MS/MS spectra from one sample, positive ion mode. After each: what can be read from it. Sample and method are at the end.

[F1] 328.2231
large | 95.0610 [C5H7N2+]; 225.1599 [C12H21N2O2+]; 284.2334 [C15H30N3O2+ loss of CO2]
medium | 98.9847; 193.1337 [C11H17N2O+]; 151.1231 [C9H15N2+]; 81.0707 [C6H9+]; 252.2072 [C14H26N3O+ loss of C2H4O3]; 72.0816 [C4H10N+]; 71.0500 [C4H7O+]; 97.0766 [C5H9N2+]; 61.0293 [C2H5O2+]; 296.1974 [C15H26N3O3+ loss of CH4O]; 85.0291 [C4H5O2+]
small | 68.0503 [C4H6N+]; 166.0730; 219.0175; 69.0343
Annotation: Best ion formula, uncertain: C16H30N3O4+. Energy setting: 27.5.

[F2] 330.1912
large | 216.1232 [C10H18NO4+]; 72.0816 [C4H10N+]; 198.1127 [C10H16NO3+]; 171.1494; 98.9847
medium | 86.0608 [C4H8NO+]; 69.0708 [C5H9+]; 199.1443; 116.1074 [C6H14NO+]; 312.1801; 86.0971 [C5H12N+]; 330.1921 [C16H28NO6+ precursor]; 55.0551 [C4H7+]; 109.0652 [C7H9O+]; 137.0598 [C8H9O2+]; 101.0240 [C4H5O3+]; 170.1177 [C9H16NO2+]; 111.0810 [C7H11O+]
Annotation: Likely formula C16H27NO6 ([M+H]+, ion C16H28NO6+). Energy setting: 27.5.

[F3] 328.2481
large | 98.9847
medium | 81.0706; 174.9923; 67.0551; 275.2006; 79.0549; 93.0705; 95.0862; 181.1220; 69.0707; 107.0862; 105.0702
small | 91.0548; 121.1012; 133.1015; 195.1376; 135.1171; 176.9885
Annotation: Likely formula C18H30O4 ([M+NH4]+, ion C18H34NO4+). Much of the strong signal is not assigned to this ion. Energy setting: 27.5.

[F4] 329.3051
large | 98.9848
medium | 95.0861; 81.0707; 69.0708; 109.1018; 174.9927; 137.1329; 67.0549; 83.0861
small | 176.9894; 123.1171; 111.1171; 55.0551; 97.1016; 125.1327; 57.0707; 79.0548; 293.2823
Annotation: Likely formula C20H40O3 ([M+H]+, ion C20H41O3+). Much of the strong signal is not assigned to this ion. Energy setting: 27.5.

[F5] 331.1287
large | 331.1286 [C17H19N2O5+ precursor]; 98.9847
medium | 313.1180; 229.0976 [C13H13N2O2+]; 215.0818 [C12H11N2O2+]; 285.1233 [C16H17N2O3+ loss of CH2O2]; 313.0815; 257.0924 [C14H13N2O3+ loss of C3H6O2]; 189.0656 [C10H9N2O2+]; 271.1081 [C15H15N2O3+ loss of C2H4O2]; 295.1083 [C17H15N2O3+ loss of 2 H2O]; 285.0865; 243.1128 [C14H15N2O2+ loss of C3H4O3]; 257.1288 [C15H17N2O2+ loss of C2H2O3]; 201.1024 [C12H13N2O+]
small | 95.0862 [C7H11+]; 215.1177 [C13H15N2O+]; 162.0550 [C9H8NO2+]
Annotation: Best ion formula, uncertain: C17H19N2O5+. Energy setting: 27.5.

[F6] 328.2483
large | 98.9848; 81.0706 [C6H9+]; 67.0552 [C5H7+]; 93.0705 [C7H9+]; 79.0550 [C6H7+]; 69.0708 [C5H9+]; 107.0860 [C8H11+]; 95.0861 [C7H11+]; 275.2011 [C18H27O2+ loss of 2 H2O + NH3]; 91.0549 [C7H7+]; 119.0858 [C9H11+]; 105.0704 [C8H9+]
medium | 55.0551 [C4H7+]; 133.1019 [C10H13+]; 147.1172 [C11H15+]; 109.1017 [C8H13+]; 121.1016 [C9H13+]; 83.0860 [C6H11+]
Annotation: Likely formula C18H30O4 ([M+NH4]+, ion C18H34NO4+). Energy setting: 27.5.

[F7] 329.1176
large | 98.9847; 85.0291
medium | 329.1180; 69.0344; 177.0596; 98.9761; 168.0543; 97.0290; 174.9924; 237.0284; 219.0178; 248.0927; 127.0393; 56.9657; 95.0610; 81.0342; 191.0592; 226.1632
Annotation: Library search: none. Formula: undetermined. Low-mass fragments fit 127.0393 C6H7O3+, 97.0290 C5H5O2+, 95.0610 C5H7N2+, 85.0291 C4H5O2+, 81.0342 C5H5O+. Energy setting: 27.5.

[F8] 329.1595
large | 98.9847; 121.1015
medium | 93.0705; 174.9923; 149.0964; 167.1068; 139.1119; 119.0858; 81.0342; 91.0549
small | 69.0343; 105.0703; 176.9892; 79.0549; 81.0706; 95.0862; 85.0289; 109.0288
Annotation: Best ion formula, uncertain: C16H25O7+. Much of the strong signal is not assigned to this ion. Energy setting: 27.5.

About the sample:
Organism listed for the study: Melia azedarach
Instrument: Q Exactive
Title: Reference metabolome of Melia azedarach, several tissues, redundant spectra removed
